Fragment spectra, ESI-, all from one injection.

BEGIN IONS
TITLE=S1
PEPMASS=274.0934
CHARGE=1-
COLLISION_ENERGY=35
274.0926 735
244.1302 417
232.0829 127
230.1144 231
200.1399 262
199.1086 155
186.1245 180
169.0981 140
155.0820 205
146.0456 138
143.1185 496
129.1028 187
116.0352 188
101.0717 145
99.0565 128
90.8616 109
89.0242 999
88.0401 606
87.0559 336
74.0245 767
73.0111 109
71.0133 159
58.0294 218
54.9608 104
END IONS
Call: Ion C11H16NO7-, likely [M-H]- of C11H17NO7; structure open. Observed at 2.9 min.

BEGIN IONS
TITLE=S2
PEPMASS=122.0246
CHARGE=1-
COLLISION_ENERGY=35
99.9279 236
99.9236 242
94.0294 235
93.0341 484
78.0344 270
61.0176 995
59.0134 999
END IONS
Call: Ion C6H4NO2-, likely [M-H]- of C6H5NO2; structure open. Observed at 2.9 min.

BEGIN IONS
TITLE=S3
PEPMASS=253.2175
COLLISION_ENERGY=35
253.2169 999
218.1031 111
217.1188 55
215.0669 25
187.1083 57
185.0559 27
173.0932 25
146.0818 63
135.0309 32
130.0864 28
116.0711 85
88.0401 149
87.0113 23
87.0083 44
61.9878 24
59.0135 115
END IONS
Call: Best ion formula, uncertain: C16H29O2-. Observed at 3.0 min.

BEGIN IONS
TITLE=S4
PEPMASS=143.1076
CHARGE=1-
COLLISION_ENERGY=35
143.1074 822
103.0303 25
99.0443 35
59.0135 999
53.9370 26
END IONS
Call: Ion C8H15O2-, likely [M-H]- of C8H16O2; structure open. Observed at 2.9 min.
Fragment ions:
  143.1074 = C8H15O2- precursor
  59.0135 = C2H3O2-
Possible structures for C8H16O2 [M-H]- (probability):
  Hexyl acetate, CCCCCCOC(C)=O (25%)
  other (75%)

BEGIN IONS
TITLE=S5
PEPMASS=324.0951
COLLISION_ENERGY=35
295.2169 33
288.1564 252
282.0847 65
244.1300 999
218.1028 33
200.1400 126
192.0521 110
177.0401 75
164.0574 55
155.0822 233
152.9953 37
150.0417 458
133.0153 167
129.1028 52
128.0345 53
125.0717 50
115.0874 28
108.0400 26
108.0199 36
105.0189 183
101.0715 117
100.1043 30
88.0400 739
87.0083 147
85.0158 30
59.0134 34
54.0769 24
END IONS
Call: Ion C12H14N5O6-, likely [M-H]- of C12H15N5O6; structure open. Likely class: Purine nucleosides. Observed at 2.9 min.
Fragment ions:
  192.0521 = C7H6N5O2-
  177.0401 = C6H9O6-
  164.0574 = C6H6N5O-
  155.0822 = C7H11N2O2-
  150.0417 = C5H4N5O-
  128.0345 = C5H6NO3-
  125.0717 = C6H9N2O-
  105.0189 = C3H5O4-
  101.0715 = C4H9N2O-
  88.0400 = C3H6NO2-
  87.0083 = C3H3O3-

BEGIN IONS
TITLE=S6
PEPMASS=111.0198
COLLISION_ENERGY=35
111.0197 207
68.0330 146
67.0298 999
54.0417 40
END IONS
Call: Best ion formula, uncertain: C4H3N2O2-. The spectrum may be mixed. Observed at 3.0 min.
Fragment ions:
  111.0197 = C4H3N2O2- precursor
  67.0298 = C3H3N2-

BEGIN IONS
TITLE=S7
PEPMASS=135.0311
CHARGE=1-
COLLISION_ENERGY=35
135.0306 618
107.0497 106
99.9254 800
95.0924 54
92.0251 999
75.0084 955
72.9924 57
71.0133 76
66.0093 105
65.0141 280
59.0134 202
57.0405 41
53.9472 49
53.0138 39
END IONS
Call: The ion is C5H3N4O-. This scan alone may not settle the call. The spectrum may be mixed. Observed at 2.9 min.

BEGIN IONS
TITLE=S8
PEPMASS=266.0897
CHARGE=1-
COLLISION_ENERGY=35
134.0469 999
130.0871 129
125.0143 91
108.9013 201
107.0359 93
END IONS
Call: [M-H]- of C10H13N5O4; a weak lead is Adenosine, Nc1ncnc2c1ncn2C1OC(CO)C(O)C1O or something close to it. Observed at 2.9 min.
Fragment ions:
  134.0469 = C5H4N5-
  107.0359 = C4H3N4-
Possible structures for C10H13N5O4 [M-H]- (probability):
  Adenosine, Nc1ncnc2c1ncn2C1OC(CO)C(O)C1O (26%)
  2-(hydroxymethyl)-5-(2-imino-1H-purin-9-yl)oxolane-3,4-diol, N=c1nc2c(c[nH]1)ncn2C1OC(CO)C(O)C1O (4%)
  2-(6-aminopurin-9-yl)oxane-3,4,5-triol, Nc1ncnc2c1ncn2C1OCC(O)C(O)C1O (3%)
  other (67%)

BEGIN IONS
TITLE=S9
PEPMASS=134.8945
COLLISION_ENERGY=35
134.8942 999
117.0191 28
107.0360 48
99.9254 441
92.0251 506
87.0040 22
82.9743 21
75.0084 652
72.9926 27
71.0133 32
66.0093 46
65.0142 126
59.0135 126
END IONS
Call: No formula scored well. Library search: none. The spectrum may be mixed. Observed at 2.9 min.

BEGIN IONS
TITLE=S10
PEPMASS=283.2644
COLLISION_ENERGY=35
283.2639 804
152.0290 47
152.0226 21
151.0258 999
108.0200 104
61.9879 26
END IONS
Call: Best ion formula, uncertain: C18H35O2-. Much of the strong signal is not assigned to this ion. The spectrum may be mixed. Observed at 3.0 min.

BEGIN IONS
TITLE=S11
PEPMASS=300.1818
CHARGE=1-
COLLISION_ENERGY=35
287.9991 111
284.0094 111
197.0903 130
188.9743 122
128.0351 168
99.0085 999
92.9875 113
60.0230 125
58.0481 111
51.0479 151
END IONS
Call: Best ion formula, uncertain: C15H26NO5-. Observed at 3.0 min.
Fragment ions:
  128.0351 = C5H6NO3-
  99.0085 = C4H3O3-

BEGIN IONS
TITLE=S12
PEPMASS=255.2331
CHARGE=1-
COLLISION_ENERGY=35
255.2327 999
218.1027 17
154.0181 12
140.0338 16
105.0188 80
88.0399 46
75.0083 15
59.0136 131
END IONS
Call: The ion is C16H31O2-. Observed at 3.0 min.

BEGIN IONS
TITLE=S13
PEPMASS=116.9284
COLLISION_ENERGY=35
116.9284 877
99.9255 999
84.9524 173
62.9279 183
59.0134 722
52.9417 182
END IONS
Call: Likely inorganic or metal-containing ion. Observed at 2.9 min.

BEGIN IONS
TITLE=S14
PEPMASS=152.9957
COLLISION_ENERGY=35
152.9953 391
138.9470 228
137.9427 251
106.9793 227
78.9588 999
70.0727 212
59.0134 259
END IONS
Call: Best ion formula, uncertain: C3H6O5P-. Observed at 3.0 min.
Fragment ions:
  152.9953 = C3H6O5P- precursor
  78.9588 = O3P-
  59.0134 = C2H3O2-

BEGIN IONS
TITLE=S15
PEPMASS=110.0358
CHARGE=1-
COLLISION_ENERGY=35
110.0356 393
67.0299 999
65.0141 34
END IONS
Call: Ion C4H4N3O-, likely [M-H]- of C4H5N3O; structure open. Observed at 3.0 min.
Fragment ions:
  110.0356 = C4H4N3O- precursor
  67.0299 = C3H3N2-

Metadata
Organism or sample type: Vibrio cholerae
Acquired on: Thermo Fusion Orbitrap
Strain: N16961 background
Material: bacterial cells
Method: hilic neg
Run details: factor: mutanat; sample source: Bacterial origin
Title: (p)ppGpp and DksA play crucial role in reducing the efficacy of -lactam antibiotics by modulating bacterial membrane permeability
